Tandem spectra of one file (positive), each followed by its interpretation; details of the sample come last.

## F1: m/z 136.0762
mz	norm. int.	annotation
136.0761	57	C8H10NO+ precursor
128.9511	13
120.0480	12
112.8581	5
104.0629	5
99.9396	5
95.0856	9
95.0605	6
92.0576	7
91.0543	100	C7H7+ loss of CH3NO
81.0701	12	C6H9+ loss of C2HNO
77.0076	5
74.9010	4
55.9349	6
52.9289	4
Call: Ion formula probably C8H10NO+. This spectrum alone may not be enough to confirm it. Retention time: 0.4 min.

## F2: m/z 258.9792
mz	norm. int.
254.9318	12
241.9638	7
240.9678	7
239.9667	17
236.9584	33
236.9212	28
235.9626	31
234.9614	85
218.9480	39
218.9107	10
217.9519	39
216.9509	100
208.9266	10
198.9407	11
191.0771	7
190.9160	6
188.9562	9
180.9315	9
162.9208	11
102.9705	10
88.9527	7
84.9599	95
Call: Likely inorganic or metal-containing ion. Retention time: 0.6 min.

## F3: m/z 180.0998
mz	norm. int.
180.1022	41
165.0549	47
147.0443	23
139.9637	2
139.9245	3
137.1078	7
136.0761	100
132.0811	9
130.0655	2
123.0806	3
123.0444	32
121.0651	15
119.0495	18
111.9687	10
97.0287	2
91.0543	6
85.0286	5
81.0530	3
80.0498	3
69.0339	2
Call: Composition C8H15NNaO2+; not identified further. This ion alone may not settle the call. Retention time: 0.9 min.

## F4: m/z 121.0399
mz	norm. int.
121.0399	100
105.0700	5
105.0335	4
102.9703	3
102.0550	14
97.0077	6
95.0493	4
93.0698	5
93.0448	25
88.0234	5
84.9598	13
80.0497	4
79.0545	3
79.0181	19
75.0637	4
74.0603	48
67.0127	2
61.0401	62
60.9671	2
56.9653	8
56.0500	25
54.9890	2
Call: Ion formula probably C6H5N2O+. Retention time: 0.9 min.

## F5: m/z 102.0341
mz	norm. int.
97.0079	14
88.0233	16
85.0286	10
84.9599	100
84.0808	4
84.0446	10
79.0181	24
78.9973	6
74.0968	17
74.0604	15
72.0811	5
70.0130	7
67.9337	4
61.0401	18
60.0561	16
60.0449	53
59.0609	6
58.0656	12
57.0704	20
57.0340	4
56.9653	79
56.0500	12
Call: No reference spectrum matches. Formula: undetermined. Retention time: 1.0 min.

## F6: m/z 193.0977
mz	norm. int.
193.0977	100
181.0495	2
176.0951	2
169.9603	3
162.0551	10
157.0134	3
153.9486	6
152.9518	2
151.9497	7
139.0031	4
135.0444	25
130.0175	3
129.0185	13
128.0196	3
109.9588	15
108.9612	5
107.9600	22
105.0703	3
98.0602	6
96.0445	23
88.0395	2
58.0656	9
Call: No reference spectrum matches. Formula: undetermined. Mass differences fit CH5N to 162.0551. Low-mass fragments fit 105.0703 C8H9+, 98.0602 C5H8NO+, 96.0445 C5H6NO+, 88.0395 C3H6NO2+, 58.0656 C3H8N+. Retention time: 1.3 min.

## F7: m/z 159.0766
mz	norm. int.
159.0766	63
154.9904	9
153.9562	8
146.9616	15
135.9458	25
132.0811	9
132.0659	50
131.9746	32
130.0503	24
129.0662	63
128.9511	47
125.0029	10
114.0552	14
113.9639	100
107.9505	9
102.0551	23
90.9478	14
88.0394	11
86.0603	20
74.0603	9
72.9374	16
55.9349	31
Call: Composition C6H11N2O3+; not identified further. A better scan would help confirm this. Much of the strong signal is not assigned to this ion. Retention time: 1.3 min.

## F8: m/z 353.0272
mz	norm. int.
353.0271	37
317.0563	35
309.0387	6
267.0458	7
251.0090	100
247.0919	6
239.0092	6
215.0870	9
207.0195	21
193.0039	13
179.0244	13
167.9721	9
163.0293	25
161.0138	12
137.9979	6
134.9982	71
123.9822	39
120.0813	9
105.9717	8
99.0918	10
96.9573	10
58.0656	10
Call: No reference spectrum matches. Formula: undetermined. Low-mass fragments fit 120.0813 C8H10N+, 99.0918 C5H11N2+, 58.0656 C3H8N+. Retention time: 1.5 min.

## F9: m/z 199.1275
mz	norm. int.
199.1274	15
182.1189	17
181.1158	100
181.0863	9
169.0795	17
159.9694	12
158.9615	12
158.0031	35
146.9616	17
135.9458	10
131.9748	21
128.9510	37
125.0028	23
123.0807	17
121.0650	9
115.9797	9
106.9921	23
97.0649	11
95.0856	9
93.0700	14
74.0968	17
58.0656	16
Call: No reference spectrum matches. Formula: undetermined. Low-mass fragments fit 95.0856 C7H11+, 93.0700 C7H9+, 74.0968 C4H12N+, 58.0656 C3H8N+. Retention time: 2.9 min.

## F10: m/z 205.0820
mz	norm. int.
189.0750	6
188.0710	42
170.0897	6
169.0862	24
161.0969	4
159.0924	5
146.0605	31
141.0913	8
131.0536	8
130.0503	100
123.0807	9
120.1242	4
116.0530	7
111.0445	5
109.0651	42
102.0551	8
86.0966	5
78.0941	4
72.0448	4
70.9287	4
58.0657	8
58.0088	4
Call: Ion formula probably C7H13N2O5+. This spectrum alone may not be enough to confirm it. Retention time: 3.3 min.

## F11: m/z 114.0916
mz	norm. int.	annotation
114.0916	100	C6H12NO+ precursor
98.0967	3
97.0650	12	C6H9O+ loss of NH3
96.0809	13	C6H10N+ loss of H2O
91.0575	14
90.1110	2
88.8959	2
87.0918	3
86.0603	3	C4H8NO+ loss of C2H4
80.0346	4
79.0544	6	C6H7+ loss of H2O + NH3
73.0471	8
72.9374	6
72.0811	28	C4H10N+ loss of C2H2O
72.0282	7
71.0294	26
70.0655	8	C4H8N+ loss of C2H4O
69.0703	5	C5H9+ loss of CH3NO
69.0451	4
68.0499	3	C4H6N+ loss of C2H6O
58.0656	2	C3H8N+ loss of C3H4O
55.0548	2	C4H7+ loss of C2H5NO
Call: C6H12NO+; most likely C6H11NO as [M+H]+. No structure assigned. Retention time: 4.1 min.

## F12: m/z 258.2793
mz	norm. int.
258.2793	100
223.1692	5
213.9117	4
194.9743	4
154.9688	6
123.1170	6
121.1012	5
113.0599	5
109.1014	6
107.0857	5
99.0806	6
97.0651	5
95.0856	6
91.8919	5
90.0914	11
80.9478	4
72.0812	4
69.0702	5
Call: Ion formula probably C16H36NO+. Retention time: 5.2 min.

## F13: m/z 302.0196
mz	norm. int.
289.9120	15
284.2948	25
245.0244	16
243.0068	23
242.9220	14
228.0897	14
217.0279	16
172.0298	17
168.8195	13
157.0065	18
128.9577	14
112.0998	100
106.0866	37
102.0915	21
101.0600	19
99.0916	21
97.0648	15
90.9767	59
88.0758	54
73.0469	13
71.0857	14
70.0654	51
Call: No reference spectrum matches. Formula: undetermined. Low-mass fragments fit 101.0600 C5H9O2+, 99.0916 C5H11N2+, 97.0648 C6H9O+, 88.0758 C4H10NO+, 71.0857 C5H11+, 70.0654 C4H8N+. Retention time: 5.3 min.

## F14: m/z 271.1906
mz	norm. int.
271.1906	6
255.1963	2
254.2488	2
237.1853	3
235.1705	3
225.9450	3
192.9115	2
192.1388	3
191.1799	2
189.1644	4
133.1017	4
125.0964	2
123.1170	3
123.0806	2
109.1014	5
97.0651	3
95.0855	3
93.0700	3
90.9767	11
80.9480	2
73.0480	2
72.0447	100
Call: Ion formula probably C15H27O4+. This ion alone may not settle the call. Much of the strong signal is not assigned to this ion. Retention time: 5.6 min.

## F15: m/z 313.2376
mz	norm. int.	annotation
313.2370	17	C18H33O4+ precursor
297.2432	32
279.2321	100
277.2164	18	C18H29O2+ loss of 2 H2O
261.2219	12
243.2112	13
233.2269	14	C17H29+ loss of CH4O4
203.1800	13	C15H23+
164.9207	12
149.1327	28	C11H17+
139.1122	11	C9H15O+
137.0964	18	C9H13O+
123.1173	12	C9H15+
121.1013	30	C9H13+
111.1170	14	C8H15+
109.1015	53	C8H13+
107.0858	12	C8H11+
95.0857	19	C7H11+
90.9768	26
83.0857	14	C6H11+
81.0701	15	C6H9+
69.0703	20	C5H9+
Call: Composition C18H33O4+; not identified further. Retention time: 6.5 min.

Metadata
Sample origin: Rattus norvegicus
Mass spectrometer: Q Exactive
Sex: male
Project: Nicotine Feeding Response Metabolomics
Tags: nicotine, untargetted metabolomics
